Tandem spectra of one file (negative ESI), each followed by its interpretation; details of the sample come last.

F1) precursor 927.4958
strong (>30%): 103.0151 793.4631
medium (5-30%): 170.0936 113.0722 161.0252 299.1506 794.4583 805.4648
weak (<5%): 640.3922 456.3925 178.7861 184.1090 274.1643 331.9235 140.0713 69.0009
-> By mass alone: 170.0936 C7H12N3O2-, 113.0722 C5H9N2O-. No formula scored well. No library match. Energy setting: 27.5.

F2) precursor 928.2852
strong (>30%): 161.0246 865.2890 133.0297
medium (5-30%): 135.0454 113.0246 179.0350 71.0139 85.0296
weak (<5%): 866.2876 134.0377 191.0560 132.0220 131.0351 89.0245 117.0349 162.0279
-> By mass alone: 113.0246 C5H5O3-, 85.0296 C4H5O2-, 71.0139 C3H3O2-. No formula scored well. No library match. Energy setting: 27.5.

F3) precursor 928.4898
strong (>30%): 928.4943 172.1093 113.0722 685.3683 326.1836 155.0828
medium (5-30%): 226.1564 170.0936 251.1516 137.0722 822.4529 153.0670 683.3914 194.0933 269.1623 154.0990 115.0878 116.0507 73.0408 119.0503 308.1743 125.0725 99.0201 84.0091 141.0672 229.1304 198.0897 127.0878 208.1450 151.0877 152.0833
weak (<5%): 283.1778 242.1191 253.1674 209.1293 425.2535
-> By mass alone: 172.1093 C7H14N3O2-, 170.0936 C7H12N3O2-, 155.0828 C7H11N2O2-, 154.0990 C7H12N3O-, 153.0670 C7H9N2O2-, 152.0833 C7H10N3O-, 151.0877 C8H11N2O-, 141.0672 C6H9N2O2-, 137.0722 C7H9N2O-, 127.0878 C6H11N2O-, 125.0725 C6H9N2O-, 116.0507 C8H6N-, 115.0878 C5H11N2O-, 113.0722 C5H9N2O-, 99.0201 C3H3N2O2-, 84.0091 C3H2NO2-, 73.0408 C2H5N2O-. No formula scored well. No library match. Energy setting: 27.5.

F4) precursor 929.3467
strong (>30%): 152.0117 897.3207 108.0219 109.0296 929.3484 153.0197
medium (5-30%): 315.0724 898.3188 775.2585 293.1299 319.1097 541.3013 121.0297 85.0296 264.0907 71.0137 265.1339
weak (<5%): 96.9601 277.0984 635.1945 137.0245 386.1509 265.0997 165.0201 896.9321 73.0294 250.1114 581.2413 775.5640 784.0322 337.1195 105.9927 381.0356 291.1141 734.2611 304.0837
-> Precursor loses CH4O to 897.3207. By mass alone: 109.0296 C6H5O2-, 85.0296 C4H5O2-, 71.0137 C3H3O2-. No formula scored well. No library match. Energy setting: 27.5.

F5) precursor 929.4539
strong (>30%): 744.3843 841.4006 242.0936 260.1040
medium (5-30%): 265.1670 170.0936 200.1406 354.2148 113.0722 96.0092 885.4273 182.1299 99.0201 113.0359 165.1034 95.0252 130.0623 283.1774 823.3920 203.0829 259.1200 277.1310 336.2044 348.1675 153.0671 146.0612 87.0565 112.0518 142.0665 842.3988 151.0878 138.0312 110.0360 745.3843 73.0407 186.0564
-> By mass alone: 170.0936 C7H12N3O2-, 165.1034 C9H13N2O-, 153.0671 C7H9N2O2-, 151.0878 C8H11N2O-, 142.0665 C10H8N-, 138.0312 C5H4N3O2-, 113.0722 C5H9N2O-, 113.0359 C4H5N2O2-, 112.0518 C4H6N3O-, 110.0360 C4H4N3O-, 99.0201 C3H3N2O2-, 96.0092 C4H2NO2-, 95.0252 C4H3N2O-, 87.0565 C3H7N2O-, 73.0407 C2H5N2O-. No formula scored well. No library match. Energy setting: 27.5.

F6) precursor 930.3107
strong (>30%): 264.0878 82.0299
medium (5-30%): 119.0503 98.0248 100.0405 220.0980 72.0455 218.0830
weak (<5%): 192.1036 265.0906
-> By mass alone: 100.0405 C4H6NO2-, 98.0248 C4H4NO2-, 82.0299 C4H4NO-, 72.0455 C3H6NO-. No formula scored well. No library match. Energy setting: 27.5.

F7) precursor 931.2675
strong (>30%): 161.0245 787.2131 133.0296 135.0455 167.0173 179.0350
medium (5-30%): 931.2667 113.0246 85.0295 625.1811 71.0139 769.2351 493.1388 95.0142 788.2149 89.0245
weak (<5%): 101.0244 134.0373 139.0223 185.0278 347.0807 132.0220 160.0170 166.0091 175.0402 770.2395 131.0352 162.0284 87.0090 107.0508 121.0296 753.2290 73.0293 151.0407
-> Tentative composition C47H47O20-. (p = 0.60). Energy setting: 27.5.
Assigned peaks: 931.2667 precursor; 769.2351 C38H41O17-; 179.0350 C9H7O4-; 161.0245 C9H5O3-; 135.0455 C8H7O2-; 133.0296 C8H5O2-; 113.0246 C5H5O3-; 101.0244 C4H5O3-; 95.0142 C5H3O2-; 89.0245 C3H5O3-; 85.0295 C4H5O2-; 71.0139 C3H3O2-

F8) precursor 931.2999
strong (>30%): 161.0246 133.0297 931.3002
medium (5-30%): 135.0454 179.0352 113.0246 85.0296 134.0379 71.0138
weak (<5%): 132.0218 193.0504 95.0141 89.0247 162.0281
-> By mass alone: 113.0246 C5H5O3-, 85.0296 C4H5O2-, 71.0138 C3H3O2-. No formula scored well. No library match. Energy setting: 27.5.

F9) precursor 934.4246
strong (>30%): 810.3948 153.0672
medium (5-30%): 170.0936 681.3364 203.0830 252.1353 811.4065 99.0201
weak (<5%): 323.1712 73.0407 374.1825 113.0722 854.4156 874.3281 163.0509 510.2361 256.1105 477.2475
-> By mass alone: 170.0936 C7H12N3O2-, 153.0672 C7H9N2O2-, 99.0201 C3H3N2O2-. No formula scored well. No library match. Energy setting: 27.5.

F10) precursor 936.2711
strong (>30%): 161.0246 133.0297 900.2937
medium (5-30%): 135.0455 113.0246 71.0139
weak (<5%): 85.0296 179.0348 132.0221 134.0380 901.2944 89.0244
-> Precursor loses HCl to 900.2937. By mass alone: 113.0246 C5H5O3-, 71.0139 C3H3O2-. No formula scored well. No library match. Energy setting: 27.5.

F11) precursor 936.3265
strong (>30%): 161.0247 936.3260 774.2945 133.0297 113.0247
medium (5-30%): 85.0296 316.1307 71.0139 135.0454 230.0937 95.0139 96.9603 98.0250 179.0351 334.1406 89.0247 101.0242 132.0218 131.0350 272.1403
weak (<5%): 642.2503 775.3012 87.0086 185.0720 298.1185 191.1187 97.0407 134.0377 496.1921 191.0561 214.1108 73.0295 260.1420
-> By mass alone: 131.0350 C5H7O4-, 113.0247 C5H5O3-, 101.0242 C4H5O3-, 98.0250 C4H4NO2-, 95.0139 C5H3O2-, 89.0247 C3H5O3-, 85.0296 C4H5O2-, 71.0139 C3H3O2-. Possible markers: 113.0247 (hexuronic acid or hexose fragment). No formula scored well. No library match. Energy setting: 27.5.

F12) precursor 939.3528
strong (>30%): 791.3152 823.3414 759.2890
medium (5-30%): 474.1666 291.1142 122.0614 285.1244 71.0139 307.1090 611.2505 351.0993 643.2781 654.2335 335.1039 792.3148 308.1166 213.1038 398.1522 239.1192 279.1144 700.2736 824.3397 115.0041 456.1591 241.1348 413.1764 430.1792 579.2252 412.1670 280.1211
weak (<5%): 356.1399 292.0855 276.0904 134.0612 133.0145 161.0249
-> Precursor loses C6H12O6 to 759.2890. By mass alone: 122.0614 C7H8NO-, 115.0041 C4H3O4-, 71.0139 C3H3O2-. No formula scored well. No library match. Energy setting: 27.5.

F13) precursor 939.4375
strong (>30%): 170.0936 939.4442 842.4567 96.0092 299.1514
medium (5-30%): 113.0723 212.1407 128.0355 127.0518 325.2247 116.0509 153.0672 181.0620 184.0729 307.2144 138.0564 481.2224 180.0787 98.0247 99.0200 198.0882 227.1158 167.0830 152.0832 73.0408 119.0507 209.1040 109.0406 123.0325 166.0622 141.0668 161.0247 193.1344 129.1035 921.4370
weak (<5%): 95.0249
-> By mass alone: 170.0936 C7H12N3O2-, 167.0830 C8H11N2O2-, 153.0672 C7H9N2O2-, 152.0832 C7H10N3O-, 141.0668 C6H9N2O2-, 138.0564 C7H8NO2-, 129.1035 C6H13N2O-, 128.0355 C5H6NO3-, 127.0518 C5H7N2O2-, 116.0509 C8H6N-, 113.0723 C5H9N2O-, 109.0406 C5H5N2O-, 99.0200 C3H3N2O2-, 98.0247 C4H4NO2-, 96.0092 C4H2NO2-, 73.0408 C2H5N2O-. No formula scored well. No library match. Energy setting: 27.5.

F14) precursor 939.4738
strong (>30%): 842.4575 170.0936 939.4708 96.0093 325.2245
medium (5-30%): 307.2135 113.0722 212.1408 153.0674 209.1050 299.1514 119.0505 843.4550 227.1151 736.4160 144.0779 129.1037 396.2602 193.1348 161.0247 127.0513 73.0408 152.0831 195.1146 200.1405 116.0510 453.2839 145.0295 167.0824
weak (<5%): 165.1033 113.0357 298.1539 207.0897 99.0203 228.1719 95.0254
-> Tentative composition C48H63N10O10-. (p = 0.59). Energy setting: 27.5.
Assigned peaks: 939.4708 precursor; 842.4575 C44H60N9O8- loss of C4H3NO2; 736.4160 C37H54N9O7-; 396.2602 C18H38NO8-; 298.1539 C13H16N9-; 228.1719 C11H22N3O2-; 227.1151 C9H15N4O3-; 212.1408 C10H18N3O2-; 209.1050 C9H13N4O2-; 207.0897 C9H11N4O2-; 200.1405 C9H18N3O2-; 195.1146 C10H15N2O2-; 193.1348 C11H17N2O-; 170.0936 C7H12N3O2-; 167.0824 C8H11N2O2-; 165.1033 C9H13N2O-; 161.0247 C9H5O3-; 153.0674 C7H9N2O2-; 152.0831 C7H10N3O-; 145.0295 C9H5O2-; 144.0779 C5H10N3O2-; 129.1037 C6H13N2O-; 127.0513 C5H7N2O2-; 119.0505 C8H7O-; 116.0510 C8H6N-; 113.0722 C5H9N2O-; 113.0357 C4H5N2O2-; 99.0203 C3H3N2O2-; 96.0093 C4H2NO2-; 95.0254 C4H3N2O-; 73.0408 C2H5N2O-

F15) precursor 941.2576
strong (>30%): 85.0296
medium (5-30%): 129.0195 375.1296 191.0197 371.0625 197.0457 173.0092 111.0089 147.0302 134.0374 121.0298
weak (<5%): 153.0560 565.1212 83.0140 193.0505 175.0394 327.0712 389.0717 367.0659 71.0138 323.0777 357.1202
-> Tentative composition C41H49O25-. (p = 0.51). Energy setting: 27.5.
Assigned peaks: 565.1212 C25H25O15-; 375.1296 C16H23O10-; 371.0625 C15H15O11-; 197.0457 C9H9O5-; 191.0197 C6H7O7-; 173.0092 C6H5O6-; 153.0560 C8H9O3-; 147.0302 C5H7O5-; 129.0195 C5H5O4-; 121.0298 C7H5O2-; 111.0089 C5H3O3-; 85.0296 C4H5O2-; 83.0140 C4H3O2-

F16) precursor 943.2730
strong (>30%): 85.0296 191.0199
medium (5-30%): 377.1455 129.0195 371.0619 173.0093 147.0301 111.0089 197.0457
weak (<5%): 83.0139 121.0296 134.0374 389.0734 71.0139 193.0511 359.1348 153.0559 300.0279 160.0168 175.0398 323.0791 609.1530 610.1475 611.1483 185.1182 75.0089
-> Tentative composition C41H51O25-. (p = 0.83). Energy setting: 27.5.
Assigned peaks: 377.1455 C16H25O10-; 371.0619 C15H15O11-; 197.0457 C9H9O5-; 191.0199 C6H7O7-; 173.0093 C6H5O6-; 147.0301 C5H7O5-; 129.0195 C5H5O4-; 111.0089 C5H3O3-; 85.0296 C4H5O2-; 83.0139 C4H3O2-

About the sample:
Study organism: Leonurus japonicus
Mass spectrometer: Q Exactive
Study: Reference metabolome of Leonurus japonicus, several tissues, redundant spectra removed
